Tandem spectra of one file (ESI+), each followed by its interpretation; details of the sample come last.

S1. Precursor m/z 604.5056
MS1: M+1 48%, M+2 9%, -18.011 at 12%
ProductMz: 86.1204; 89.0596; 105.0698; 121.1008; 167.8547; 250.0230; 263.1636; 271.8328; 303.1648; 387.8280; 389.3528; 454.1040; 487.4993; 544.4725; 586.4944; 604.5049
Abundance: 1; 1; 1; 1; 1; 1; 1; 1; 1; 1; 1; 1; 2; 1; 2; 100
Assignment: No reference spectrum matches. Candidate ion formulas, none certain: C36H66N3O4+ (60% of fragment height). The first would be C36H65N3O4 as [M+H]+. If C36H66N3O4+: fragment formulas: 586.4944 C36H64N3O3+, 544.4725 C35H62NO3+, 487.4993 C33H63N2+, 389.3528 C25H45N2O+, 263.1636 C16H23O3+, 121.1008 C9H13+, 105.0698 C8H9+. Losses from the precursor: H2O to 586.4944. Observed at 363 s. Energy setting: 35.

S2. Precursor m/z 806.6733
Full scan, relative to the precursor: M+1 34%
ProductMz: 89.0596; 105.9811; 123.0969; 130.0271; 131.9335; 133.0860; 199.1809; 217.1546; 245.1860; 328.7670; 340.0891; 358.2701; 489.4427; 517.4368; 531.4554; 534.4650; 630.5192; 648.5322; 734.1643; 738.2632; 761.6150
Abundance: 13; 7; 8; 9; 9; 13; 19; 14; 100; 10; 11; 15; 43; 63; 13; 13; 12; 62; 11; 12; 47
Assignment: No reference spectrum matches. No confident formula. Losses from the precursor: C2H7N to 761.6150. By mass alone: 89.0596 C4H9O2+. Observed at 364 s. Energy setting: 35.

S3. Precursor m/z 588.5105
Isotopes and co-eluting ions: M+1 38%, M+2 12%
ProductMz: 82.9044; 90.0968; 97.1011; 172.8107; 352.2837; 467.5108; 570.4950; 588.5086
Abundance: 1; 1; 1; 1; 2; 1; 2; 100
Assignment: The ion is C36H66N3O3+. A better scan would help confirm this. Observed at 364 s. Energy setting: 35.

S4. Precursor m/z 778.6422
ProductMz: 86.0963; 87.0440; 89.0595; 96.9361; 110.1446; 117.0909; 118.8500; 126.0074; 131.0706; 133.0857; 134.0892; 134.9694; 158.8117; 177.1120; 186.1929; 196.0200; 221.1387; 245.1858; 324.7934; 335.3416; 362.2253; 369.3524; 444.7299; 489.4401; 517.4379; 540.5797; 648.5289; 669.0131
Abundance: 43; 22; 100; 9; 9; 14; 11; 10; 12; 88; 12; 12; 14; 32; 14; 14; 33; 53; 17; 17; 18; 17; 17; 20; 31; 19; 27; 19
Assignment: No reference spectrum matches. No confident formula. By mass alone: 131.0706 C6H11O3+, 117.0909 C6H13O2+, 89.0595 C4H9O2+, 87.0440 C4H7O2+, 86.0963 C5H12N+. Often a marker: 89.0595 (polyethylene glycol unit), 86.0963 (leucine or isoleucine immonium); isomers are possible. The spectrum may be mixed. Observed at 365 s. Energy setting: 35.

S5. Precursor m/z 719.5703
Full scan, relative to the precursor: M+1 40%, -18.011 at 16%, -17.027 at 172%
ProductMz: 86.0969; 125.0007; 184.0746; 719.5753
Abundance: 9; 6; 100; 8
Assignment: C39H80N2O7P+; most likely C39H79N2O7P as [M+H]+. No structure assigned. A better scan would help confirm this. Observed at 365 s. Energy setting: 35.
Peaks: 86.0969 = C5H12N+; 125.0007 = C2H6O4P+; 184.0746 = C12H10NO+; 719.5753 = C39H80N2O7P+ (precursor)

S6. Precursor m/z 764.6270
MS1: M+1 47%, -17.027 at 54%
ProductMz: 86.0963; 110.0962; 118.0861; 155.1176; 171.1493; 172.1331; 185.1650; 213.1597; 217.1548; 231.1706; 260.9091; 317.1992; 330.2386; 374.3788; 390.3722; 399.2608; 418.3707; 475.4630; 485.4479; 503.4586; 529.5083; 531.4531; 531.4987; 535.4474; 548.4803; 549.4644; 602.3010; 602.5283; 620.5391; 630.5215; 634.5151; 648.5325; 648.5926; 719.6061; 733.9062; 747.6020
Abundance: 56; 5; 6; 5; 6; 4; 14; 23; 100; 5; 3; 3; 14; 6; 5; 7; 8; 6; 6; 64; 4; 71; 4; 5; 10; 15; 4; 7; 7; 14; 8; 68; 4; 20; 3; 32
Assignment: Ion formula probably C43H82N5O6+. Observed at 366 s. Energy setting: 35.
Peaks: 86.0963 = C5H12N+; 110.0962 = C7H12N+; 118.0861 = C5H12NO2+; 155.1176 = C8H15N2O+; 171.1493 = C9H19N2O+; 185.1650 = C10H21N2O+; 213.1597 = C11H21N2O2+; 217.1548 = C10H21N2O3+; 231.1706 = C11H23N2O3+; 330.2386 = C16H32N3O4+; 374.3788 = C26H48N+; 390.3722 = C26H48NO+; 399.2608 = C19H35N4O5+; 475.4630 = C31H59N2O+; 485.4479 = C32H57N2O+; 503.4586 = C32H59N2O2+; 531.4531 = C33H59N2O3+; 535.4474 = C32H59N2O4+; 634.5151 = C37H68N3O5+; 719.6061 = C42H79N4O5+

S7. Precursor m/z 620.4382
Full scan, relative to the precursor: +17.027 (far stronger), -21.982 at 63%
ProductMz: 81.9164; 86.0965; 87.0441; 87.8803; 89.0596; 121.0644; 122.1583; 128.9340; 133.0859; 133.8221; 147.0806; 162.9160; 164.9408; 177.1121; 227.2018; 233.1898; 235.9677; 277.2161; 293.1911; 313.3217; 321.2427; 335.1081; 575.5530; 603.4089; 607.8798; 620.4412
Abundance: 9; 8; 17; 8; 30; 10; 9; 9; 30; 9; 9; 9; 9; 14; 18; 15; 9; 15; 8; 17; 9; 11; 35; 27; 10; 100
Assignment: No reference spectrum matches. No confident formula. By mass alone: 121.0644 C8H9O+, 89.0596 C4H9O2+, 87.0441 C4H7O2+, 86.0965 C5H12N+. Often a marker: 89.0596 (polyethylene glycol unit), 86.0965 (leucine or isoleucine immonium); isomers are possible. Observed at 366 s. Energy setting: 35.

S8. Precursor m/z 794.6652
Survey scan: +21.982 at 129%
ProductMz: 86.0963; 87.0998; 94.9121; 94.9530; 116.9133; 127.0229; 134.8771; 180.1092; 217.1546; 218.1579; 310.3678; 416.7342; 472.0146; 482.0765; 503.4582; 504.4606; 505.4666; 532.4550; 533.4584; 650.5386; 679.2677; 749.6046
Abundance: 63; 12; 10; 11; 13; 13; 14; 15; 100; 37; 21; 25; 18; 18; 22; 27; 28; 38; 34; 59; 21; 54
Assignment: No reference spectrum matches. No confident formula. Losses from the precursor: C2H7N to 749.6046. By mass alone: 86.0963 C5H12N+. Often a marker: 86.0963 (leucine or isoleucine immonium); isomers are possible. Observed at 367 s. Energy setting: 35.

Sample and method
Source: Homo sapiens
Instrument: Obitrap ID-X Tribrid
Material: tibial bone
Method: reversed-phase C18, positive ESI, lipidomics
Time: 834 days post-mortem
Decomposition stage: Skeletonised
Clinical group: deceased body donor
Project: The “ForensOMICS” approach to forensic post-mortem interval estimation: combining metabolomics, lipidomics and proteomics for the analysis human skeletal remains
